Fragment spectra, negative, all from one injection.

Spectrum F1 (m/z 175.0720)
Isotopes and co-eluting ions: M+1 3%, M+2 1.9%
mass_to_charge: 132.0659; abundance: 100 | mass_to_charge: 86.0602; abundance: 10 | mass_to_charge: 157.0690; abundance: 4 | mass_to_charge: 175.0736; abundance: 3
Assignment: Ranked ion formulas (unconfirmed): C6H11N2O4-, score 0.89. Under C6H11N2O4-: peaks explained: 132.0659 C5H10NO3-, 86.0602 C4H8NO-. Precursor loses HNCO to 132.0659. Eluted at 528 s.

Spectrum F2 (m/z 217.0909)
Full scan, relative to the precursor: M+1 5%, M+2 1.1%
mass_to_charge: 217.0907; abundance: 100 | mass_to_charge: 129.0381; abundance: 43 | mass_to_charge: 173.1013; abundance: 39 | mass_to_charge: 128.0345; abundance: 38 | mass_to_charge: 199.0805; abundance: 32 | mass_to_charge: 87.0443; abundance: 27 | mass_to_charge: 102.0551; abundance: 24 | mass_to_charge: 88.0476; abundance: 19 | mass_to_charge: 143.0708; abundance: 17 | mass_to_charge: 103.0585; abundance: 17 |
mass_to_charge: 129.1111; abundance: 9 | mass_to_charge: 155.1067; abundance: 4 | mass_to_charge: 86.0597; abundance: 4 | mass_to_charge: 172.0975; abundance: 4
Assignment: Tentative composition C9H14NO5-. What was isolated is the M+1 isotope of that ion. Eluted at 550 s.

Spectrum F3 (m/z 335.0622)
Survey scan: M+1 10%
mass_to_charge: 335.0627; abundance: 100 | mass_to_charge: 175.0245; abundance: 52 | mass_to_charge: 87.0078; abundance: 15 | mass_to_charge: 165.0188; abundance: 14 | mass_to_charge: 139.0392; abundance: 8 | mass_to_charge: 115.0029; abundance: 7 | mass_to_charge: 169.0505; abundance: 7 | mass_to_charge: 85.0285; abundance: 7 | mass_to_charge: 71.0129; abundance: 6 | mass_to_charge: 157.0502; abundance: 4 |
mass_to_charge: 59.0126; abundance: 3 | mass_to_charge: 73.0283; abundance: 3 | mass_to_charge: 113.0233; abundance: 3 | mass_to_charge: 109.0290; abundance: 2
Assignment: Likely formula C12H16O11 ([M-H]-, ion C12H15O11-). Confidence 0.88. Eluted at 482 s.
Annotated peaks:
71.0129 C3H3O2-
109.0290 C6H5O2-
115.0029 C4H3O4-
139.0392 C7H7O3-
157.0502 C7H9O4-
165.0188 C8H5O4-
169.0505 C8H9O4-
175.0245 C6H7O6-
335.0627 C12H15O11- precursor

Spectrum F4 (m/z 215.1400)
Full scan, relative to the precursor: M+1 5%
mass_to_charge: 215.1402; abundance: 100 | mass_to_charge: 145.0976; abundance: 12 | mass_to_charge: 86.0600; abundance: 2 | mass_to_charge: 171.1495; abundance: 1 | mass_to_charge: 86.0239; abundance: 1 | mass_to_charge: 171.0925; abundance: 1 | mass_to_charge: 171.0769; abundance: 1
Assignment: Tentatively Lys-C4:0, CCCC(=O)NC(CCCCN)C(=O)O or a related isomer (C10H20N2O3, [M-H]-). Confidence 0.64. Eluted at 444 s.
Structure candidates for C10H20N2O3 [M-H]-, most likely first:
Lys-C4:0, CCCC(=O)NC(CCCCN)C(=O)O, p=44%
C4:0 N-Acyl Lysine, CCCC(=O)NCCCCC(N)C(=O)O, p=11%
not listed, p=45%
Annotated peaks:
86.0239 C3H4NO2-
145.0976 C6H13N2O2- loss of C4H6O
171.0769 C7H11N2O3- loss of C3H8
171.1495 C9H19N2O- loss of CO2
215.1402 C10H19N2O3- precursor

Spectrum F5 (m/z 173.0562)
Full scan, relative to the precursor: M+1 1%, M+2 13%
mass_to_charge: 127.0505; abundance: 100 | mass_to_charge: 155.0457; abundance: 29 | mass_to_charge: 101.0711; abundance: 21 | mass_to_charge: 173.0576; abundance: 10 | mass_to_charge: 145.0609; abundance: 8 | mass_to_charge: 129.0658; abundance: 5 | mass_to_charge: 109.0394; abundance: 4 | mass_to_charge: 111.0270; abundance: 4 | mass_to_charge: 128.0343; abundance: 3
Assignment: Ranked ion formulas (unconfirmed): C6H9N2O4-, score 0.94. Under C6H9N2O4-: assigned ions: 155.0457 C6H7N2O3-, 127.0505 C5H7N2O2-. Precursor loses H2O to 155.0457, CH2O2 to 127.0505. Eluted at 550 s.

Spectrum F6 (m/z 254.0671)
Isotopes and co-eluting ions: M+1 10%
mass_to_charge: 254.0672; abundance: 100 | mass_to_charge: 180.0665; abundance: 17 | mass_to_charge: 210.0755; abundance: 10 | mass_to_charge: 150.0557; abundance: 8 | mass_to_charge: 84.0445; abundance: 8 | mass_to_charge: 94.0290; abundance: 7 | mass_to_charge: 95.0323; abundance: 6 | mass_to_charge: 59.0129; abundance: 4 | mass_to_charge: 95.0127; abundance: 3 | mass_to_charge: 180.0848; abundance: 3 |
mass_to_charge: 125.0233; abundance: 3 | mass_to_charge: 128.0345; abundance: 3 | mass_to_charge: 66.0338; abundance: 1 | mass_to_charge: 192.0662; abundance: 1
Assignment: Tentative composition C11H12NO6-. The call may need more than this one scan. Confidence 0.69. Eluted at 424 s.
Annotated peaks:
59.0129 C2H3O2-
94.0290 C5H4NO-
128.0345 C5H6NO3-
150.0557 C8H8NO2-
180.0665 C9H10NO3- loss of C2H2O3
192.0662 C10H10NO3- loss of CH2O3
254.0672 C11H12NO6- precursor

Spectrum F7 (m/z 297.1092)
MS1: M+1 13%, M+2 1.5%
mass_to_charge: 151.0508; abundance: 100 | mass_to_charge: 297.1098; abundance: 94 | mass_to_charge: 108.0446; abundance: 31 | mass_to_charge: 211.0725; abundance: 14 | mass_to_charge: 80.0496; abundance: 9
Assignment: Tentative composition C13H17N2O6-. Confidence 0.85. Eluted at 468 s.
Annotated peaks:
108.0446 C6H6NO-
151.0508 C7H7N2O2-
211.0725 C9H11N2O4- loss of C4H6O2
297.1098 C13H17N2O6- precursor

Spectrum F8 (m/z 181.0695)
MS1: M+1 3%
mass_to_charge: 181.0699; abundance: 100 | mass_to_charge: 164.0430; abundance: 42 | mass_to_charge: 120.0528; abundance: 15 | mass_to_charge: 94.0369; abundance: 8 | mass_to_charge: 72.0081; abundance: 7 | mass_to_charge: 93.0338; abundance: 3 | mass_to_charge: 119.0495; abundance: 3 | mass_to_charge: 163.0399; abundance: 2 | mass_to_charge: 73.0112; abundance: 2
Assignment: Tentative composition C9H10NO3-. What was isolated is the M+1 isotope of that ion. Eluted at 568 s.

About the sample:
Organism or sample type: Homo sapiens
Mass spectrometer: Thermo Q Exactive HF hybrid Orbitrap
Material: feces
Clinical group: not peanut allergic (tolerant)
Sample: chromatography: HILIC; SeQuant ZIC-pHILIC (150 x 2.1 mm,5um); allergic infant: Tolerant 8 yrs
Data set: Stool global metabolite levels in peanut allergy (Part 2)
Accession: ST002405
